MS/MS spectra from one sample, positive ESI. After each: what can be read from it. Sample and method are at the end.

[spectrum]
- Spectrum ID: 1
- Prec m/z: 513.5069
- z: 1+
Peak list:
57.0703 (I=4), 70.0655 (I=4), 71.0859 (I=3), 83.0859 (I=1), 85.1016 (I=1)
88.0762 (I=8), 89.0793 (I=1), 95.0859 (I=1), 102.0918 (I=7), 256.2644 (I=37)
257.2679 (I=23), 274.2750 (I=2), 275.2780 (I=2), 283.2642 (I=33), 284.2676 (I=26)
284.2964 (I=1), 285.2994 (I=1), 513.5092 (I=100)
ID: Ion formula C32H66NO3+; adduct and structure open. The selected precursor is its M+1 isotope peak. RT 11.8 min. Energy setting: 35.

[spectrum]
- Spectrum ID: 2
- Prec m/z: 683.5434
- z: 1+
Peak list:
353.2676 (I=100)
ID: Probably MG 16:0, C19H38O4, as [2M+Na]+. This ion alone may not settle the call. RT 11.8 min. Energy setting: 35.
Peak formulas, by exact mass: m/z 353.2676 C19H38NaO4+

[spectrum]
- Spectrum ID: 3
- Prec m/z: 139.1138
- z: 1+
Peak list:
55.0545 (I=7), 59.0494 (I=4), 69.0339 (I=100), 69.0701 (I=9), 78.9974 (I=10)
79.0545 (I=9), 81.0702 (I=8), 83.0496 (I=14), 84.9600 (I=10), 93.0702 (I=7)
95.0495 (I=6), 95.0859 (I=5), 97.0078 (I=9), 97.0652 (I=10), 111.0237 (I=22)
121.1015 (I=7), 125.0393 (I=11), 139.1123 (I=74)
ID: By mass alone: 121.1015 C9H13+, 97.0652 C6H9O+, 95.0495 C6H7O+, 93.0702 C7H9+, 83.0496 C5H7O+, 81.0702 C6H9+, 79.0545 C6H7+, 69.0701 C5H9+, 69.0339 C4H5O+, 55.0545 C4H7+. RT 13.2 min. Energy setting: 35.

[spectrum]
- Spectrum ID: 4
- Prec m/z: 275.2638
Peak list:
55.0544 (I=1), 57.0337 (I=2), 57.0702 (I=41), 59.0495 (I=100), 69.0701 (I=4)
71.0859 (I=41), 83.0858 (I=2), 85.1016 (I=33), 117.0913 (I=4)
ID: By mass alone: 71.0859 C5H11+, 59.0495 C3H7O+, 57.0702 C4H9+. RT 13.2 min. Energy setting: 35.

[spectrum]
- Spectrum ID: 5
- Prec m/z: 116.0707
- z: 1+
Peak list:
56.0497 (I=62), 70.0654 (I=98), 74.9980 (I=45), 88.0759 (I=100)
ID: C5H10NO2+; most likely C5H9NO2 as [M+H]+. No structure assigned. RT 13.4 min. Energy setting: 35.
Peak formulas, by exact mass: m/z 56.0497 C3H6N+ (loss of C2H4O2) | m/z 70.0654 C4H8N+ (loss of CH2O2) | m/z 88.0759 C4H10NO+ (loss of CO)

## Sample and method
Organism or sample type: Vibrio cholerae
Mass spectrometer: Thermo Fusion Orbitrap
Method: rp pos
Strain: N16961 background
Material: bacterial cells
This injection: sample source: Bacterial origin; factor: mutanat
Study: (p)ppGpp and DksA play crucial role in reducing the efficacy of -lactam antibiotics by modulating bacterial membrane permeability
